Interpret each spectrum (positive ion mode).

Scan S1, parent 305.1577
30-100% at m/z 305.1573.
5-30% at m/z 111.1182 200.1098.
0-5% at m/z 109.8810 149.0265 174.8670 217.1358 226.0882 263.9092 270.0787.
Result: Tentative composition C12H26NaO7+. Another ion of the same compound would help confirm this. Elutes at 1.6 min.

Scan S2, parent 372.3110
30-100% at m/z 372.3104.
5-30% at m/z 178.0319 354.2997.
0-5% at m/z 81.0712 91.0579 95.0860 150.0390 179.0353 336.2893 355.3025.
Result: Tentative composition C21H42NO4+. Elutes at 3.0 min.

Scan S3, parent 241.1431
30-100% at m/z 105.0338 [C7H5O+ (C6H16O3 lost)] 109.1015 [C8H13+ (C5H8O4 lost)] 194.9435 217.9592.
5-30% at m/z 95.0495 [C6H7O+ (C7H14O3 lost)] 111.0808 [C7H11O+ (C6H10O3 lost)] 137.0960 [C9H13O+ (C4H8O3 lost)] 153.0911 [C9H13O2+ (C4H8O2 lost)] 179.1091 241.1440 [C13H21O4+ (precursor)].
Result: Tentative composition C13H21O4+. (p = 0.89). Elutes at 2.0 min.

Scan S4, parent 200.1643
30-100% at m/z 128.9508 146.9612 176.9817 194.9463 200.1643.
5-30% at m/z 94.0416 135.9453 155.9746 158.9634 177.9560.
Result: Tentative composition C11H22NO2+. Elutes at 1.3 min.

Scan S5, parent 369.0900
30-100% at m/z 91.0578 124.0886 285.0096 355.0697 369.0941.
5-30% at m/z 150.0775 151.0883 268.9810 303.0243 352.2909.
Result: By mass alone: 150.0775 C6H8N5+. Elutes at 3.0 min.

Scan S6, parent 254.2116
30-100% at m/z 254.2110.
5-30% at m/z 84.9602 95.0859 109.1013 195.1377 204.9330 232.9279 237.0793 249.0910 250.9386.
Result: Tentative composition C15H28NO2+. Elutes at 2.7 min.

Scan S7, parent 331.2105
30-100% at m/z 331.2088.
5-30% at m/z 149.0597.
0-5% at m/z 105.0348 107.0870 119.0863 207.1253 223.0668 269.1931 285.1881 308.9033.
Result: By mass alone: 119.0863 C9H11+. Elutes at 2.8 min.

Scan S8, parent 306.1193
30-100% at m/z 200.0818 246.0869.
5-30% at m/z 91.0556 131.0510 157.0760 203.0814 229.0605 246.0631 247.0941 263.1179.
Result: Not annotated. Elutes at 1.1 min.

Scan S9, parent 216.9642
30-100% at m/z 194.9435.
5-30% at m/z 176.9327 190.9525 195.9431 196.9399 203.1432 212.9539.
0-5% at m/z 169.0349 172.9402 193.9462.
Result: Likely inorganic or metal-containing ion. (p = 0.65). Elutes at 0.9 min.

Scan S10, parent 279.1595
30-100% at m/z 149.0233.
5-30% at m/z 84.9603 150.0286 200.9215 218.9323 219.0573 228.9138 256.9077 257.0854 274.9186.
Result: Ion C16H23O4+, likely [M+H]+ of C16H22O4; structure open. Elutes at 0.9 min.

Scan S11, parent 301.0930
30-100% at m/z 130.0651 [C9H8N+ (C5H5N3O4 lost)] 146.0600 [C9H8NO+ (C5H5N3O3 lost)] 188.0704 [C11H10NO2+ (C3H3N3O2 lost)].
5-30% at m/z 84.0450 [C4H6NO+] 130.0504 [C5H8NO3+ (C9H5N3O lost)] 144.0808 [C10H10N+ (C4H3N3O4 lost)] 148.0603 170.0623 189.0740 228.0768 [C12H10N3O2+ (C2H3NO2 lost)].
Result: Tentative composition C14H13N4O4+. (p = 0.57). Elutes at 2.4 min.

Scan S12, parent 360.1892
30-100% at m/z 86.0969 [C5H12N+] 116.0706 [C5H10NO2+] 120.0823 209.0479 213.1233 [C10H17N2O3+ (C9H9NO lost)] 217.1337 [C13H17N2O+ (C6H9NO3 lost)] 245.1284 [C14H17N2O2+ (C5H9NO2 lost)].
5-30% at m/z 163.0771 201.1266 [C12H15N3+•] 293.1453.
Result: [M+H]+ of C19H25N3O4; a weak lead is Phe-Pro-Pro, NC(Cc1ccccc1)C(=O)N1CCCC1C(=O)N1CCCC1C(=O)O or something close to it. Class: Polypeptides. (p = 0.69). Elutes at 2.2 min.
Chance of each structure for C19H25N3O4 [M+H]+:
  69% Phe-Pro-Pro, NC(Cc1ccccc1)C(=O)N1CCCC1C(=O)N1CCCC1C(=O)O
  31% none of these

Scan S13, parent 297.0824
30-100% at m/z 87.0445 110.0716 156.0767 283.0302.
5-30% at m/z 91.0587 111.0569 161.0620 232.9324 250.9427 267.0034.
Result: By mass alone: 156.0767 C6H10N3O2+, 110.0716 C5H8N3+, 87.0445 C4H7O2+. Elutes at 2.0 min.

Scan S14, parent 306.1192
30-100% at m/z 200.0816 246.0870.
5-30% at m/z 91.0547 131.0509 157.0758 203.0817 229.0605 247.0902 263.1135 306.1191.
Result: Tentative formulas, best first: C13H16N5O4+ (score 0.75, explains 65%). If right, neutral C13H15N5O4, [M+H]+. If C13H16N5O4+: fragment formulas: 263.1135 C12H15N4O3+, 246.0870 C12H12N3O3+, 229.0605 C12H9N2O3+, 203.0817 C11H11N2O2+, 200.0816 C11H10N3O+, 157.0758 C10H9N2+, 91.0547 C7H7+. Elutes at 0.6 min.

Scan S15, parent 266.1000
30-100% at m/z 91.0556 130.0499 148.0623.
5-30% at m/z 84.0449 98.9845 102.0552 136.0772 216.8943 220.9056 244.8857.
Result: By mass alone: 130.0499 C5H8NO3+, 102.0552 C4H8NO2+, 84.0449 C4H6NO+. Elutes at 2.1 min.

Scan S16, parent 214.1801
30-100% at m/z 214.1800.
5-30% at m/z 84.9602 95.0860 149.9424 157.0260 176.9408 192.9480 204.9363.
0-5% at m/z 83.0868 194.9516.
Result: Tentative composition C12H24NO2+. Elutes at 1.9 min.

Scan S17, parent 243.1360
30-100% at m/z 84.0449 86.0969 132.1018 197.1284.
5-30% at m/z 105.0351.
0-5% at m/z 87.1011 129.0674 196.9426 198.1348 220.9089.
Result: By mass alone: 86.0969 C5H12N+, 84.0449 C4H6NO+. Elutes at 1.9 min.

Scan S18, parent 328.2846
30-100% at m/z 328.2842 [C19H38NO3+ (precursor)].
5-30% at m/z 81.0712 98.9856 124.0885 165.1155 [C10H15NO+•] 207.1268 310.2736 [C19H36NO2+ (H2O lost)] 311.2833.
0-5% at m/z 95.0867 102.0559 [C4H8NO2+].
Result: Ion C19H38NO3+, likely [M+H]+ of C19H37NO3; structure open. (p = 0.71). Elutes at 3.0 min.

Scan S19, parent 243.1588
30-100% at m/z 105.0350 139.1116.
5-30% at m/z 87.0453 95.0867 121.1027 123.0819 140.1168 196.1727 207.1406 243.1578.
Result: Tentative composition C13H23O4+. This spectrum alone may not be enough to confirm it. Elutes at 2.2 min.

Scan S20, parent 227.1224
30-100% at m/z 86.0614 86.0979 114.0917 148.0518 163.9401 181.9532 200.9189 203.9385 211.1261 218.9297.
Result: By mass alone: 114.0917 C6H12NO+. Elutes at 1.8 min.

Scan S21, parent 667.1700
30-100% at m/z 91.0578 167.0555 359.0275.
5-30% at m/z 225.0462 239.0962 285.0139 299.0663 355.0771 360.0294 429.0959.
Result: Likely siloxane background ion. (p = 0.95). Elutes at 2.9 min.

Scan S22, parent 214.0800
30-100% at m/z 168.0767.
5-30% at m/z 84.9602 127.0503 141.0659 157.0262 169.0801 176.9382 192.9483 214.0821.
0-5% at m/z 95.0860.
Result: Not annotated. Elutes at 0.9 min.

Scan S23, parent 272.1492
30-100% at m/z 93.0703 [C7H9+ (C6H13NO5 lost)] 121.1014.
5-30% at m/z 79.0555 84.9602 107.0859 [C8H11+ (C5H11NO5 lost)] 122.1048 192.9104 201.1389 232.9277 248.9044.
Result: Tentative composition C13H22NO5+. (p = 0.86). Elutes at 2.1 min.

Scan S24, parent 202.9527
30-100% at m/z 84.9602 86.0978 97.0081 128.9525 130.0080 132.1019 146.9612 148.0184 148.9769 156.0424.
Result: Neutral losses: C2H2O3 to 128.9525. Elutes at 0.5 min.

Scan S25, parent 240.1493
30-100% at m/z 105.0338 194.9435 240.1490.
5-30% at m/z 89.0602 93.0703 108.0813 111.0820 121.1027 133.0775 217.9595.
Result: Tentative composition C15H18N3+. This spectrum alone may not be enough to confirm it. Some main peaks are unassigned, so the spectrum may be mixed. Elutes at 2.6 min.

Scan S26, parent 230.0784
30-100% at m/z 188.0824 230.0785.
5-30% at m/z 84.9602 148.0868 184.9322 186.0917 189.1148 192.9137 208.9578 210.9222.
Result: Composition C11H13NNaO3+; not identified further. Another ion of the same compound would help confirm this. Elutes at 2.4 min.

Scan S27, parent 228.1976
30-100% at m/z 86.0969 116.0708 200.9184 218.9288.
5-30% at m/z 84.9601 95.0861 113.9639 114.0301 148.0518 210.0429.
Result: By mass alone: 116.0708 C5H10NO2+, 95.0861 C7H11+, 86.0969 C5H12N+. Elutes at 0.5 min.

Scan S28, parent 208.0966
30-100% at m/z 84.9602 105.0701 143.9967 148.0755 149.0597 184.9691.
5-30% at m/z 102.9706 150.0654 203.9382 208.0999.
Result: Ion C11H14NO3+, likely [M+H]+ of C11H13NO3; structure open. Elutes at 2.6 min.

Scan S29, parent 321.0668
30-100% at m/z 277.0766 [C15H14N2NaS+ (CO2 lost)].
5-30% at m/z 278.0798 295.0874.
0-5% at m/z 277.0346 279.0794 299.0667.
Result: Tentative composition C16H14N2NaO2S+. Another ion of the same compound would help confirm this. (p = 0.70). Elutes at 2.3 min.

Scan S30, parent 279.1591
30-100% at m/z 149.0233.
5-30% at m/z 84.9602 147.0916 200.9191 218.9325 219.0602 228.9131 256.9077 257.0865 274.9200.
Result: Ion C16H23O4+, likely [M+H]+ of C16H22O4; structure open. Elutes at 1.5 min.

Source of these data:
Study organism: Homo sapiens
Instrument: Q Exactive
Preparation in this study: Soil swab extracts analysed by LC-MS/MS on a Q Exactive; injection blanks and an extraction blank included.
Material: soil beneath corpse left hip
Time: 4 days since placement
Setting: pine forest
Treatment: corpse decomposition
Health: pre rupture
Title: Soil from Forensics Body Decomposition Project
